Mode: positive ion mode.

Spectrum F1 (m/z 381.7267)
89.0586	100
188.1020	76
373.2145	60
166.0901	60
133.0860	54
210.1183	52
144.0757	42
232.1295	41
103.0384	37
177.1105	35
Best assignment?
Fragments with one fitting formula: 144.0757 C5H10N3O2+, 103.0384 C4H7O3+, 89.0586 C4H9O2+. Possible markers: 89.0586 (polyethylene glycol unit). Retention 3.2 min.

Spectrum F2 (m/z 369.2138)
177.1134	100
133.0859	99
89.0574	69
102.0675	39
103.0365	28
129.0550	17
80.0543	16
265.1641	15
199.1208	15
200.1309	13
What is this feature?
Likely magnesium adduct ion: MgC15H36NO5Cl+. (p = 0.52). Retention 3.2 min.

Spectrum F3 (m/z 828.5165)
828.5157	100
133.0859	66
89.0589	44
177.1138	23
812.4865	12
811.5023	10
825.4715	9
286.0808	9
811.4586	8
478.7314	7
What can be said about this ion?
Best ion formula, uncertain: C36H78NO19+. (p = 0.75). Retention 3.3 min.
Annotated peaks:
m/z 89.0589 C4H9O2+
m/z 812.4865 C35H74NO19+
m/z 828.5157 C36H78NO19+ precursor

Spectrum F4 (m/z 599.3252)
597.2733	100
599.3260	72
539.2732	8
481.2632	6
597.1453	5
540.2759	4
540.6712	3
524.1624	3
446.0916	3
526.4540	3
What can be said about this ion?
Best ion formula, uncertain: C25H52NaO14+. This ion alone may not settle the call. Retention 2.9 min.

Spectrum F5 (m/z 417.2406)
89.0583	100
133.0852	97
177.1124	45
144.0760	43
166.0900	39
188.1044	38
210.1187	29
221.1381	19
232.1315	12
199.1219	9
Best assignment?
Likely magnesium adduct ion: MgC13H37N4O9+. (p = 0.59). Retention 3.2 min.

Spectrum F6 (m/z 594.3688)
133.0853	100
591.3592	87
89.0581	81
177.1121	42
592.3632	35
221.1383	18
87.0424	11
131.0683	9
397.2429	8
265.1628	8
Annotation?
Likely formula C25H52O14 ([M+NH4]+, ion C25H56NO14+). Some main peaks are unassigned, so the spectrum may be mixed. Retention 2.9 min.

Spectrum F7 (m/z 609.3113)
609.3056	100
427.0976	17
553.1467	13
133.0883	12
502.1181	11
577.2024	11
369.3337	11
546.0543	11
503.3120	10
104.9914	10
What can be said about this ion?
Best ion formula, uncertain: C26H50NaO14+. This ion alone may not settle the call. Retention 2.8 min.

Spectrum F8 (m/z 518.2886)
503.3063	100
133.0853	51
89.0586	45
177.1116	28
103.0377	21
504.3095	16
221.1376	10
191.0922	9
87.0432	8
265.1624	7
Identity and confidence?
Fragments with one fitting formula: 89.0586 C4H9O2+, 87.0432 C4H7O2+. Possible markers: 89.0586 (polyethylene glycol unit). Retention 2.8 min.

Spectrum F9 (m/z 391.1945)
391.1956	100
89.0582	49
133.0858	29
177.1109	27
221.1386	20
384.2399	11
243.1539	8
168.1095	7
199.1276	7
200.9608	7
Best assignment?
Best ion formula, uncertain: C16H32NaO9+. This ion alone may not settle the call. Retention 3.2 min.

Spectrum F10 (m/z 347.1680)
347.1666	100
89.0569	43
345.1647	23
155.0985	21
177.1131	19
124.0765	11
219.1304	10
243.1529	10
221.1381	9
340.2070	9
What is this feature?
Best ion formula, uncertain: C14H28NaO8+. This ion alone may not settle the call. Retention 3.1 min.

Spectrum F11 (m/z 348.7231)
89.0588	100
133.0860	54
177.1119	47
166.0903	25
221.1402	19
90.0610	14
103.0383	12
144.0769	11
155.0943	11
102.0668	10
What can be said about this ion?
Fragments with one fitting formula: 103.0383 C4H7O3+, 89.0588 C4H9O2+. Possible markers: 89.0588 (polyethylene glycol unit). Retention 3.1 min.

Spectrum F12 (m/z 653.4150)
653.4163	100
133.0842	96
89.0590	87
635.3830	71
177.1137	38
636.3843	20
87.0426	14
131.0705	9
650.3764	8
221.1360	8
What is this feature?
Fragments with one fitting formula: 131.0705 C6H11O3+, 89.0590 C4H9O2+. Possible markers: 89.0590 (polyethylene glycol unit). Retention 3.0 min.

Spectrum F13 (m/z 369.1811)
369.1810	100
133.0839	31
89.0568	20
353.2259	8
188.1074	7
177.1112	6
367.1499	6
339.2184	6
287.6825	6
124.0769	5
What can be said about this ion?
Best ion formula, uncertain: C21H25N2O4+. Retention 3.1 min.

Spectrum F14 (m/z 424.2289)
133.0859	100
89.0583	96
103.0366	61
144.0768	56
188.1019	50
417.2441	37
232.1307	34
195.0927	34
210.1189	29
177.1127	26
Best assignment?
Likely magnesium adduct ion: MgC16H37N4O5Cl+. (p = 0.66). Retention 3.3 min.

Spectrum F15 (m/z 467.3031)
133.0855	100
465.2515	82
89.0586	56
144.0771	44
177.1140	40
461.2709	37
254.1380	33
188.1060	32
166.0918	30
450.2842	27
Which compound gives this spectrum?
Best ion formula, uncertain: C26H43O7+. A better scan would help confirm this. Some main peaks are unassigned, so the spectrum may be mixed. Retention 3.4 min.

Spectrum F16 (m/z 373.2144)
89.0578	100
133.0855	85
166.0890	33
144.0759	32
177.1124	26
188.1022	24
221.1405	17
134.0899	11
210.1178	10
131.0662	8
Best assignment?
Likely magnesium adduct ion: MgC11H33N4O8+. (p = 0.58). Retention 3.2 min.

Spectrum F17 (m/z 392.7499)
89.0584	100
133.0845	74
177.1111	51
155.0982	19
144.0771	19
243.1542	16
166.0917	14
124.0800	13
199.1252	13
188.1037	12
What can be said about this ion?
No annotation. Retention 3.2 min.

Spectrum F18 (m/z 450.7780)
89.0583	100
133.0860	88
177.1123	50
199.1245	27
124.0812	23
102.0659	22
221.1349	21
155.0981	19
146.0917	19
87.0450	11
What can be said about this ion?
Fragments with one fitting formula: 146.0917 C5H12N3O2+. Retention 3.3 min.

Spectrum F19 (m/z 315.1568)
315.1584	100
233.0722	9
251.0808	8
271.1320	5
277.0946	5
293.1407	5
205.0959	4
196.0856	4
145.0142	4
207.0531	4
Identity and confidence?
Best ion formula, uncertain: C19H23O4+. A better scan would help confirm this. Retention 3.0 min.

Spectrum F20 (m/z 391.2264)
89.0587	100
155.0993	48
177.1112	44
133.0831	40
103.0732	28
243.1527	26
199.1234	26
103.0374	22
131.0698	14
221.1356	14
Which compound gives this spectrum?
Likely magnesium adduct ion: MgC14H36N2O7Na+. (p = 0.58). Retention 3.2 min.

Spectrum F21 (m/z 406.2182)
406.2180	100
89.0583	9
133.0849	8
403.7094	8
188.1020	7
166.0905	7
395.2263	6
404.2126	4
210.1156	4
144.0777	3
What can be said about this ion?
Likely magnesium adduct ion: MgC16H35N4O4Cl+. (p = 0.51). Retention 3.2 min.

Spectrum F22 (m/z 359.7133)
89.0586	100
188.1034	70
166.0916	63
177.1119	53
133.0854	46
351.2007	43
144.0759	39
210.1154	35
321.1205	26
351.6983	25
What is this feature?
Fragments with one fitting formula: 144.0759 C5H10N3O2+, 89.0586 C4H9O2+. Possible markers: 89.0586 (polyethylene glycol unit). Retention 3.1 min.

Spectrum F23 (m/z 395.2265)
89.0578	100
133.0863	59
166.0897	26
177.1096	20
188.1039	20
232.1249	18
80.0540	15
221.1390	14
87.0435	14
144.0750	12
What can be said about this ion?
Fragments with one fitting formula: 87.0435 C4H7O2+. Retention 3.2 min.

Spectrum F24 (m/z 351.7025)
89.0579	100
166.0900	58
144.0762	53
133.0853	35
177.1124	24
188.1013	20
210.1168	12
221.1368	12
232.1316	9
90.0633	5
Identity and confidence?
Fragments with one fitting formula: 144.0762 C5H10N3O2+. Retention 3.1 min.

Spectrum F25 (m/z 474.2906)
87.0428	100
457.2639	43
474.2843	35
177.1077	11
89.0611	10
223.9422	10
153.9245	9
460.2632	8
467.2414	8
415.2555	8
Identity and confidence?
The ion is C20H44NO11+. A better scan would help confirm this. Retention 3.0 min.

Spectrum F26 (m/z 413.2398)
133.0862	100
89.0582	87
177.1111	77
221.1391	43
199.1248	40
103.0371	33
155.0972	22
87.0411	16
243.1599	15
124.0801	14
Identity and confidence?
Likely magnesium adduct ion: MgC15H39N3O6S+. (p = 0.61). Retention 3.3 min.

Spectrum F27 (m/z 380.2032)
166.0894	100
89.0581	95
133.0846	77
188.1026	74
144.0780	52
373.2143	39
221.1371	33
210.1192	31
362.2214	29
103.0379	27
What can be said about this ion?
Likely magnesium adduct ion: MgC17H30N3O5+. (p = 0.62). Retention 3.2 min.

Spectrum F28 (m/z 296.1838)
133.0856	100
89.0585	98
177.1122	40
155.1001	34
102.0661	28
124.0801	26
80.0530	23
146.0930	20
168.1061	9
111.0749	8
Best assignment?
Fragments with one fitting formula: 89.0585 C4H9O2+. Possible markers: 89.0585 (polyethylene glycol unit). Ranked ion formulas (unconfirmed): C16H26NO4+ (43% of fragment height). Retention 2.9 min.

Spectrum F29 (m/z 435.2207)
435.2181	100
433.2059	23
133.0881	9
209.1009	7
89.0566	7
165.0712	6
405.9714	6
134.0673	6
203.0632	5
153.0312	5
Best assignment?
Best ion formula, uncertain: C18H36NaO10+. This ion alone may not settle the call. Retention 2.9 min.

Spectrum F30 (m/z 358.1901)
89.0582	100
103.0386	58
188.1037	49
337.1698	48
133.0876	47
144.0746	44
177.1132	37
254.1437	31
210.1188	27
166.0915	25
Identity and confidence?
Fragments with one fitting formula: 103.0386 C4H7O3+. Retention 3.1 min.

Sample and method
Sample origin: Homo sapiens
Mass spectrometer: maXis impact HD
Extract: 90% ethanol-water
Material: stool (fecal swab)
Method: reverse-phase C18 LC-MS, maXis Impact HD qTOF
Data set: American Gut Phase 1 - Metabolomics
Keywords: human, stool, fecal, metabolome
